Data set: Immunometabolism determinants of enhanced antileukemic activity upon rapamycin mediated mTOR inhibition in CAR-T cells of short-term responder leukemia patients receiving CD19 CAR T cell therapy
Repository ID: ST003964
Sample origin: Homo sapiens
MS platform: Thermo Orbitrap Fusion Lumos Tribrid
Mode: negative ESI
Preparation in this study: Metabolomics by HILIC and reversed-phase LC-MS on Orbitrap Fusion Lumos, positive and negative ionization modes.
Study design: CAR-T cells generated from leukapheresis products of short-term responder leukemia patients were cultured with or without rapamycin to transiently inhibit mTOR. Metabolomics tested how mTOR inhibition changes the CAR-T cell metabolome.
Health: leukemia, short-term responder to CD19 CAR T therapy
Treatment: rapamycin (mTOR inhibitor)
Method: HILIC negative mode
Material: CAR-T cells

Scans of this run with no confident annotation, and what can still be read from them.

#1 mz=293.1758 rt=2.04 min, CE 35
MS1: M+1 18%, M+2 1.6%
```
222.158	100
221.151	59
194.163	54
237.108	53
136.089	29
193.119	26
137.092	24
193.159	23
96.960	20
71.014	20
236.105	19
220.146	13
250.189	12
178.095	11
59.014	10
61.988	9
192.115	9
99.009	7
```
Ion formula probably C17H25O4-. Some main peaks are unassigned, so the spectrum may be mixed.

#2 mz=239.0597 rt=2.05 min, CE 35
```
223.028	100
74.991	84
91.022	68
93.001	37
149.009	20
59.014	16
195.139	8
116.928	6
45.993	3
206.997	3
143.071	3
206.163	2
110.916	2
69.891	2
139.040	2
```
Neutral losses: C6H10O4 to 93.001. Formula candidates: C8H15O6S-, score 0.90. The first would be C8H16O6S as [M-H]-. Assuming C8H15O6S-: main product ions: 223.028 C7H11O6S-, 149.009 C4H5O6-, 93.001 C2H5O2S-, 91.022 C3H7OS-, 74.991 C2H3OS-, 59.014 C2H3O2-.

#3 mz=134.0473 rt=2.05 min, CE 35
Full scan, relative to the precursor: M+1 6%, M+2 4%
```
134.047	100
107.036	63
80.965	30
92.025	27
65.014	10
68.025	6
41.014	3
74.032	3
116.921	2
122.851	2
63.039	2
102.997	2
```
Tentatively Adenine, Nc1nc[nH]c2ncnc1-2 (C5H5N5, [M-H]-). Estimated probability 0.51.
Peak assignments: m/z 134.047 precursor; m/z 107.036 C4H3N4- (loss of HCN); m/z 92.025 C4H2N3- (loss of CH2N2); m/z 65.014 C3HN2- (loss of C2H3N3)
Chance of each structure for C5H5N5 [M-H]-: Adenine, Nc1nc[nH]c2ncnc1-2: 0.51; none of these: 0.49

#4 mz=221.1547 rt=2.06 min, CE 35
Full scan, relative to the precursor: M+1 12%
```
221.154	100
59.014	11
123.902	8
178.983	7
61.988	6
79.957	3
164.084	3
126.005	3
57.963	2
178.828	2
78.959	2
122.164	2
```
The ion is C14H21O2-.

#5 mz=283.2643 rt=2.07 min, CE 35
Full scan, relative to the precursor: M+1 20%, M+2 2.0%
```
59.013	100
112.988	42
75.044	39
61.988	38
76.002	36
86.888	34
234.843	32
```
The ion is C18H35O2-. Some main peaks are unassigned, so the spectrum may be mixed.

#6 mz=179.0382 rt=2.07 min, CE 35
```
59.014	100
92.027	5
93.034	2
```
Small ions: 59.014 C2H3O2-. Formula candidates: C6H11O4S-, score 0.96. The first would be C6H12O4S as [M-H]-. The spectrum may be mixed.

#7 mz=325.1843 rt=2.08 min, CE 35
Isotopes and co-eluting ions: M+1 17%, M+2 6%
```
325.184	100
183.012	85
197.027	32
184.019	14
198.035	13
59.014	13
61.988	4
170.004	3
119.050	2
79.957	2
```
[M-H]- of C18H30O3S; a weak lead is 4-dodecan-6-ylbenzenesulfonic acid, CCCCCCC(CCCCC)c1ccc(S(=O)(=O)O)cc1 or something close to it. Estimated probability 0.52.
Peak assignments: m/z 325.184 precursor; m/z 198.035 C9H10O3S-•; m/z 197.027 C9H9O3S- (loss of C9H20); m/z 184.019 C8H8O3S-•; m/z 183.012 C8H7O3S- (loss of C10H22); m/z 59.014 C2H3O2-
Chance of each structure for C18H30O3S [M-H]-: 4-dodecan-3-ylbenzenesulfonic acid, CCCCCCCCCC(CC)c1ccc(S(=O)(=O)O)cc1: 0.30; 4-dodecan-2-ylbenzenesulfonic acid, CCCCCCCCCCC(C)c1ccc(S(=O)(=O)O)cc1: 0.09; 4-dodecan-6-ylbenzenesulfonic acid, CCCCCCC(CCCCC)c1ccc(S(=O)(=O)O)cc1: 0.03; 4-(4,6,8-trimethylnonan-3-yl)benzenesulfonic acid, CCC(c1ccc(S(=O)(=O)O)cc1)C(C)CC(C)CC(C)C: 0.03; none of these: 0.55

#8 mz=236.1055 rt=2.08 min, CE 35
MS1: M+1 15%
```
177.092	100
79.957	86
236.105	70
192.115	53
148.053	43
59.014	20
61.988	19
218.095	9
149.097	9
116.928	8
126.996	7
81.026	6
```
Neutral losses: CO2 to 192.115. Small ions: 59.014 C2H3O2-.

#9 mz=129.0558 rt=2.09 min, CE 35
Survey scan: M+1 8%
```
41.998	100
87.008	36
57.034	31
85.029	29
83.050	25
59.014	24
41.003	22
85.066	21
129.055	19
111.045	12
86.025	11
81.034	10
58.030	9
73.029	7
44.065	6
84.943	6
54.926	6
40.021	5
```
The ion is C6H9O3-. Estimated probability 1.00.
Peak assignments: m/z 129.055 precursor; m/z 111.045 C6H7O2- (loss of H2O); m/z 87.008 C3H3O3- (loss of C3H6); m/z 85.066 C5H9O- (loss of CO2); m/z 85.029 C4H5O2- (loss of C2H4O); m/z 83.050 C5H7O- (loss of CH2O2); m/z 81.034 C5H5O- (loss of CH4O2); m/z 73.029 C3H5O2- (loss of C3H4O); m/z 59.014 C2H3O2- (loss of C4H6O); m/z 57.034 C3H5O- (loss of C3H4O2); m/z 41.003 C2HO- (loss of C4H8O2)

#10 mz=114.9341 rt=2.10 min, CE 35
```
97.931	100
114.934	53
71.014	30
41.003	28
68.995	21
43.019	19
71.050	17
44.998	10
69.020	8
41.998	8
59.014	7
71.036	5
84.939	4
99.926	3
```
No confident match or formula. The spectrum may be mixed.

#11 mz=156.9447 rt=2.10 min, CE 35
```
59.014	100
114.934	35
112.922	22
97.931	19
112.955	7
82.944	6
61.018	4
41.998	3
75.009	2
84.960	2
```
Probably not a sample metabolite as such: nickel adduct ion, NiC5H2NNa-. Estimated probability 0.86. The spectrum may be mixed.

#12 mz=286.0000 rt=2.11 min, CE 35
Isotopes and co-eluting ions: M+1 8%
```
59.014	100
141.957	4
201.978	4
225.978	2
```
Small ions: 59.014 C2H3O2-. Formula candidates: C5H10N3O7P2-, score 0.12.

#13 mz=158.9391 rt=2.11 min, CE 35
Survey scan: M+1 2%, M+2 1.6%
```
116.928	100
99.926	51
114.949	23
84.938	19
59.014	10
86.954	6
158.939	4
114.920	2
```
Likely inorganic or metal-containing ion. Estimated probability 0.80.

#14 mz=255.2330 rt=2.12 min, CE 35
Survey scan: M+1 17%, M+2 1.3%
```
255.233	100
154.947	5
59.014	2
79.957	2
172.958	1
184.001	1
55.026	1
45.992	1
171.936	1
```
The ion is C16H31O2-. A better scan would help confirm this.

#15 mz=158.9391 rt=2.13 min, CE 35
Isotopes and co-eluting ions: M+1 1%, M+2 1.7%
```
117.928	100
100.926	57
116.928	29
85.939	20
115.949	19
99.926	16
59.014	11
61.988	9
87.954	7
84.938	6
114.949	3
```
Likely inorganic or metal-containing ion. Estimated probability 0.80.

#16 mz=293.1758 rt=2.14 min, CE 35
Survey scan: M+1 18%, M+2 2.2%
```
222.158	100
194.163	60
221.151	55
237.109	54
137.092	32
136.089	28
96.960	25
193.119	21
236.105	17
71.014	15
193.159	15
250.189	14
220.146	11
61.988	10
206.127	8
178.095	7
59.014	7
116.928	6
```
Ion formula probably C17H25O4-. Some main peaks are unassigned, so the spectrum may be mixed.

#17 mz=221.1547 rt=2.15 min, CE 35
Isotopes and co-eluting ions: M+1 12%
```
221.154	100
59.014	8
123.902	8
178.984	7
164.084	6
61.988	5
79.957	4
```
The ion is C14H21O2-.

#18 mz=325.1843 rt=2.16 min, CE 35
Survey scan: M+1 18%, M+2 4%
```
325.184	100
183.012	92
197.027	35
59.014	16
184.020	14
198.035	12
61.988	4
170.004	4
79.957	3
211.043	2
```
[M-H]- of C18H30O3S; a weak lead is 4-dodecan-6-ylbenzenesulfonic acid, CCCCCCC(CCCCC)c1ccc(S(=O)(=O)O)cc1 or something close to it. Estimated probability 0.52.
Peak assignments: m/z 325.184 precursor; m/z 198.035 C9H10O3S-•; m/z 197.027 C9H9O3S- (loss of C9H20); m/z 184.020 C8H8O3S-•; m/z 183.012 C8H7O3S- (loss of C10H22); m/z 59.014 C2H3O2-
Chance of each structure for C18H30O3S [M-H]-: 4-dodecan-3-ylbenzenesulfonic acid, CCCCCCCCCC(CC)c1ccc(S(=O)(=O)O)cc1: 0.30; 4-dodecan-2-ylbenzenesulfonic acid, CCCCCCCCCCC(C)c1ccc(S(=O)(=O)O)cc1: 0.09; 4-dodecan-6-ylbenzenesulfonic acid, CCCCCCC(CCCCC)c1ccc(S(=O)(=O)O)cc1: 0.03; 4-(4,6,8-trimethylnonan-3-yl)benzenesulfonic acid, CCC(c1ccc(S(=O)(=O)O)cc1)C(C)CC(C)CC(C)C: 0.03; none of these: 0.55

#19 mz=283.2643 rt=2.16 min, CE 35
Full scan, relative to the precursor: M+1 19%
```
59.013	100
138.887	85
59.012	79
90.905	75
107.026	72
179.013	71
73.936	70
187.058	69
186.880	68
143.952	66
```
C18H35O2-; most likely C18H36O2 as [M-H]-. No structure assigned. Some main peaks are unassigned, so the spectrum may be mixed.

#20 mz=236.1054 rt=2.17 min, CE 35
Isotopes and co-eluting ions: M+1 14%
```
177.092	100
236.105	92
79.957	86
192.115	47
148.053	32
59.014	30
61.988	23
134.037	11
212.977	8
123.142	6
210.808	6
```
Neutral losses: CO2 to 192.115. Small ions: 59.014 C2H3O2-.

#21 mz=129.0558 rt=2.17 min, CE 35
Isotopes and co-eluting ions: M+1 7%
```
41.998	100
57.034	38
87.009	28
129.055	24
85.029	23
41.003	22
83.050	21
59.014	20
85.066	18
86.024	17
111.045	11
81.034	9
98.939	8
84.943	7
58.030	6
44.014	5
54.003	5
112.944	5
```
The ion is C6H9O3-. Estimated probability 1.00.
Peak assignments: m/z 129.055 precursor; m/z 111.045 C6H7O2- (loss of H2O); m/z 87.009 C3H3O3- (loss of C3H6); m/z 85.066 C5H9O- (loss of CO2); m/z 85.029 C4H5O2- (loss of C2H4O); m/z 83.050 C5H7O- (loss of CH2O2); m/z 81.034 C5H5O- (loss of CH4O2); m/z 59.014 C2H3O2- (loss of C4H6O); m/z 57.034 C3H5O- (loss of C3H4O2); m/z 41.003 C2HO- (loss of C4H8O2)

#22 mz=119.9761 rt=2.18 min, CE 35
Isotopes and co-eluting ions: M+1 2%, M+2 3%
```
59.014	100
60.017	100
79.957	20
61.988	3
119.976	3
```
Ion formula probably C2H2NO3S-. Some main peaks are unassigned, so the spectrum may be mixed.

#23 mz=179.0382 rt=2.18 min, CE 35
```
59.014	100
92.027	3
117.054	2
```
Small ions: 59.014 C2H3O2-. Formula candidates: C6H11O4S-, score 0.95. The first would be C6H12O4S as [M-H]-. The spectrum may be mixed.

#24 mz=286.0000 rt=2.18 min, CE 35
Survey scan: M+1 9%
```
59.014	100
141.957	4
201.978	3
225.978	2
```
Small ions: 59.014 C2H3O2-. Formula candidates: C6H10ClN3O6P-, score 0.13; C5H10N3O7P2-, score 0.10.

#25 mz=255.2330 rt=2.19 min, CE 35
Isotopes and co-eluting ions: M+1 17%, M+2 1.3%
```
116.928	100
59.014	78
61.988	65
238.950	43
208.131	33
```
The ion is C16H31O2-. Some main peaks are unassigned, so the spectrum may be mixed.
